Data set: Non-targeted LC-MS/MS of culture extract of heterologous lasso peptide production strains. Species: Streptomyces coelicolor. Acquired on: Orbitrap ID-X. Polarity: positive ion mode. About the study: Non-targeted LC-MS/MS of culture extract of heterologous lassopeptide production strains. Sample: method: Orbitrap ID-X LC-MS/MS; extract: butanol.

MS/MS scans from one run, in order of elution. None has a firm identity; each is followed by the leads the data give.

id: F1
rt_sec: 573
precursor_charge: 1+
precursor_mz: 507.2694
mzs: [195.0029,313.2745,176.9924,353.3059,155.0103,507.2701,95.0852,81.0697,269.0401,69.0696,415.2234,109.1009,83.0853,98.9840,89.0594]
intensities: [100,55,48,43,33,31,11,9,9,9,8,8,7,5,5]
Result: Likely the lipid LPG 16:0 (C22H45O9P, [M+Na]+).

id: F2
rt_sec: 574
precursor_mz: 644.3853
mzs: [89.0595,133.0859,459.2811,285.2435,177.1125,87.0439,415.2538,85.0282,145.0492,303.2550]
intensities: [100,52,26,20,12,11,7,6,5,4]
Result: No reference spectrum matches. Formula candidates: C29H58NO14+ (89% of fragment height). By mass alone: 133.0859 C6H13O3+, 89.0595 C4H9O2+, 87.0439 C4H7O2+, 85.0282 C4H5O2+.

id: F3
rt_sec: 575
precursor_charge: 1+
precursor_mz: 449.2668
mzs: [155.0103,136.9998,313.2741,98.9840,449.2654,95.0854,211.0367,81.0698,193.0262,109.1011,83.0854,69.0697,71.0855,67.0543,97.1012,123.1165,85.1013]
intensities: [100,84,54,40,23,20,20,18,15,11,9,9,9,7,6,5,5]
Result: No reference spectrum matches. Formula candidates: C22H42O7P+ (96% of fragment height). By mass alone: 109.1011 C8H13+, 95.0854 C7H11+, 83.0854 C6H11+, 81.0698 C6H9+, 69.0697 C5H9+.
